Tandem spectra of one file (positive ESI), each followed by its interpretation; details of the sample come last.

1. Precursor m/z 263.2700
over 30%: 132.139 [C7H18NO+]
up to 5%: 104.992
Interpretation: Best ion formula, uncertain: C14H35N2O2+. RT 25.5 min.

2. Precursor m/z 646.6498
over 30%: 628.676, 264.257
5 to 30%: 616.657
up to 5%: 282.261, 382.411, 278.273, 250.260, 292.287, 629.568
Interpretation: Best ion formula, uncertain: C43H84NO2+. A better scan would help confirm this. Some main peaks are unassigned, so the spectrum may be mixed. RT 25.8 min.

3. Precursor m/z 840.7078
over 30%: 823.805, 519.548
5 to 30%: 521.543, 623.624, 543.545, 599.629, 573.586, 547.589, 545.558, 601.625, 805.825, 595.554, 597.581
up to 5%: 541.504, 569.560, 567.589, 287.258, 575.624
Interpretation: Best ion formula, uncertain: C53H94NO6+. RT 26.1 min.

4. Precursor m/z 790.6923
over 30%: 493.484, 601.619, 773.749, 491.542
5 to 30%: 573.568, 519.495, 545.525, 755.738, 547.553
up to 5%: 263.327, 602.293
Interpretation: Best ion formula, uncertain: C49H92NO6+. RT 26.1 min.

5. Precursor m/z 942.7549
over 30%: 925.880, 623.577 [C43H75O2+], 621.605, 597.575
5 to 30%: 645.580 [C42H77O4+], 337.323, 647.618, 925.201, 907.795, 599.611 [C42H79O+], 625.585
up to 5%: 269.255, 285.262, 339.304, 619.639, 649.640, 335.282, 267.186
Interpretation: Best ion formula, uncertain: C61H100NO6+. A better scan would help confirm this. RT 26.2 min.

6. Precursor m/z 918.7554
over 30%: 573.533, 901.799, 597.543 [C44H69+]
5 to 30%: 599.544 [C43H69N+•], 647.568 [C44H73NO2+•], 621.529, 623.548, 619.554, 311.300, 883.827, 571.584 [C40H75O+], 625.607
up to 5%: 337.307, 339.307, 617.561, 575.557, 601.576, 293.267
Interpretation: Best ion formula, uncertain: C59H100NO6+. RT 26.5 min.

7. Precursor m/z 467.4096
over 30%: 467.410 [C29H55O4+ precursor], 95.085 [C7H11+], 109.101 [C8H13+]
5 to 30%: 155.143 [C10H19O+], 123.117 [C9H15+], 183.175 [C12H23O+], 137.133 [C10H17+], 211.206 [C14H27O+], 97.101 [C7H13+], 239.238 [C16H31O+], 111.117 [C8H15+]
up to 5%: 197.081, 165.164 [C12H21+], 127.112 [C8H15O+], 151.148, 193.196, 221.226, 125.133
Interpretation: Best ion formula, uncertain: C29H55O4+. RT 26.7 min.

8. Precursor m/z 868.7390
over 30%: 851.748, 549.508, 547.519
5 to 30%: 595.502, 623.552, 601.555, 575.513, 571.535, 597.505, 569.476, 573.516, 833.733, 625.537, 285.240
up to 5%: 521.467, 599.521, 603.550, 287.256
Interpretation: Best ion formula, uncertain: C55H98NO6+. RT 26.7 min.

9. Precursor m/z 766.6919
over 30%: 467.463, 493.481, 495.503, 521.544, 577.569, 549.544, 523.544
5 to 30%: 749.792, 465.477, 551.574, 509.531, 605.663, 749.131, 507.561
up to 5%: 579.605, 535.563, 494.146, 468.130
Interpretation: Best ion formula, uncertain: C47H92NO6+. A better scan would help confirm this. RT 26.8 min.

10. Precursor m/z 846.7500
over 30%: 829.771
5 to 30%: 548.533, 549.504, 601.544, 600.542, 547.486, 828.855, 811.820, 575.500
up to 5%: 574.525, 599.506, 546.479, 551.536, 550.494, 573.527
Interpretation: Best ion formula, uncertain: C53H98NO6+. What was isolated is the M+2 isotope of that ion. RT 26.8 min.

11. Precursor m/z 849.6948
over 30%: 849.696 [C53H94NaO6+ precursor]
5 to 30%: 569.456, 547.474 [C35H63O4+], 621.487 [C39H66NaO4+], 599.505 [C39H67O4+], 570.459
up to 5%: 548.477, 622.491, 600.510, 595.471, 573.489, 95.085 [C7H11+], 263.238 [C18H31O+], 567.441, 571.472, 303.230 [C18H32NaO2+], 109.101 [C8H13+], 123.117 [C9H15+]
Interpretation: Best ion formula, uncertain: C53H94NaO6+. RT 26.8 min.

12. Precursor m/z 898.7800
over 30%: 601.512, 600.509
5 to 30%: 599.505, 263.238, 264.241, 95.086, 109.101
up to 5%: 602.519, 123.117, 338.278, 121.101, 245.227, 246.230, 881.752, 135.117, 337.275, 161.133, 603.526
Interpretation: Ion formula C57H102NO6+; adduct and structure open. What was isolated is the M+2 isotope of that ion. RT 26.9 min.

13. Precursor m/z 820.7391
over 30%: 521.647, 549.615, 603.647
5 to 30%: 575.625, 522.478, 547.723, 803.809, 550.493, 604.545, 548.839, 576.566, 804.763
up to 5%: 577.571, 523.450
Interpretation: Best ion formula, uncertain: C51H98NO6+. RT 27.2 min.

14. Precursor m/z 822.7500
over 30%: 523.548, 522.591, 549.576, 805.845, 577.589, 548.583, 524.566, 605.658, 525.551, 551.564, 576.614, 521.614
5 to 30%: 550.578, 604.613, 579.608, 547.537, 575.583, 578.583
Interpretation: Best ion formula, uncertain: C51H100NO6+. A better scan would help confirm this. RT 27.2 min.

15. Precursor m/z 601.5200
over 30%: 601.520 [C39H69O4+ precursor], 95.086 [C7H11+]
5 to 30%: 109.101 [C8H13+], 121.102 [C9H13+], 135.117 [C10H15+], 263.238 [C18H31O+], 123.117 [C9H15+], 265.254 [C18H33O+], 149.133 [C11H17+], 97.101 [C7H13+], 93.070 [C7H9+], 107.086 [C8H11+], 137.133 [C10H17+], 163.149 [C12H19+], 133.102 [C10H13+], 247.243 [C18H31+], 161.133 [C12H17+], 111.117 [C8H15+]
Interpretation: Best ion formula, uncertain: C39H69O4+. RT 27.4 min.

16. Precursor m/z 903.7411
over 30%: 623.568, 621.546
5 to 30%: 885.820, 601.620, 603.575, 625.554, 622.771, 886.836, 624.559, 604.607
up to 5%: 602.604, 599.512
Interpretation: Ion formula C57H100NaO6+; adduct and structure open. A better scan would help confirm this. RT 27.4 min.

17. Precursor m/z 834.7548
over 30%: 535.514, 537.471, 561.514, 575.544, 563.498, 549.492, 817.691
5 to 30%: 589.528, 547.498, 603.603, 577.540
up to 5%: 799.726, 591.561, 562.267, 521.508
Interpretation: Ion formula C52H100NO6+; adduct and structure open. RT 27.4 min.

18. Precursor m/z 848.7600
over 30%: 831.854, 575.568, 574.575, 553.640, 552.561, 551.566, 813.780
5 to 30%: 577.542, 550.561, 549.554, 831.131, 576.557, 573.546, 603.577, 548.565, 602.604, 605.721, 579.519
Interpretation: Best ion formula, uncertain: C53H100NO6+. What was isolated is the M+2 isotope of that ion. RT 27.4 min.

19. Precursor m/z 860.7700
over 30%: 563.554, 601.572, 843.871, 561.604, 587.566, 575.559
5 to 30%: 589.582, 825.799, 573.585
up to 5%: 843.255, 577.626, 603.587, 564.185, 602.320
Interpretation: Best ion formula, uncertain: C54H102NO6+. RT 27.5 min.

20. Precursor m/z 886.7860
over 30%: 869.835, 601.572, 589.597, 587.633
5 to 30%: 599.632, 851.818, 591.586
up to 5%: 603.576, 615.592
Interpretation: Best ion formula, uncertain: C56H104NO6+. RT 27.5 min.

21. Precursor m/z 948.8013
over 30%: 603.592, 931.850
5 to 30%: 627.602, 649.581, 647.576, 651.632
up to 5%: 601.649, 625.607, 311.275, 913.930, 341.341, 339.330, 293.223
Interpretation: Best ion formula, uncertain: C61H106NO6+. RT 27.5 min.

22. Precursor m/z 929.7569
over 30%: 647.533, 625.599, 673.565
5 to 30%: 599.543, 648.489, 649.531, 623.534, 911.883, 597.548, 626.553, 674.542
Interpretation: Ion formula C59H102NaO6+; adduct and structure open. A better scan would help confirm this. RT 27.6 min.

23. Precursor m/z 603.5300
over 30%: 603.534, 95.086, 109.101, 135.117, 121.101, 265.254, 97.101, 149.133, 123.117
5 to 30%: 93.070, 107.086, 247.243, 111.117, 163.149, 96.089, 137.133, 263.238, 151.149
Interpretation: Ranked ion formulas (unconfirmed): C34H71N2O6+ 0.63. Assuming C34H71N2O6+: assigned ions: 265.254 C18H33O+, 263.238 C18H31O+, 247.243 C18H31+, 163.149 C12H19+, 151.149 C11H19+, 149.133 C11H17+, 137.133 C10H17+, 135.117 C10H15+, 123.117 C9H15+, 121.101 C9H13+, 111.117 C8H15+, 109.101 C8H13+, 107.086 C8H11+, 97.101 C7H13+, 95.086 C7H11+, 93.070 C7H9+. RT 27.8 min.

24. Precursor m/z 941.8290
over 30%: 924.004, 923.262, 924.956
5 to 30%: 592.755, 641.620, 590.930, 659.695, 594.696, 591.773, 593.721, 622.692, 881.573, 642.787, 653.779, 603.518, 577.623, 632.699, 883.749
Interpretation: Best ion formula, uncertain: C59H109N2O6+. This ion alone may not settle the call. RT 27.8 min.

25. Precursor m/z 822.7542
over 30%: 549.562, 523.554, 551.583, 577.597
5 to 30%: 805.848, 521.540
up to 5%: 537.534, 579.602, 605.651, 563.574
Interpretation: Best ion formula, uncertain: C51H100NO6+. A better scan would help confirm this. RT 27.9 min.

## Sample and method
Acquired on: LTQ Velos ETD
Study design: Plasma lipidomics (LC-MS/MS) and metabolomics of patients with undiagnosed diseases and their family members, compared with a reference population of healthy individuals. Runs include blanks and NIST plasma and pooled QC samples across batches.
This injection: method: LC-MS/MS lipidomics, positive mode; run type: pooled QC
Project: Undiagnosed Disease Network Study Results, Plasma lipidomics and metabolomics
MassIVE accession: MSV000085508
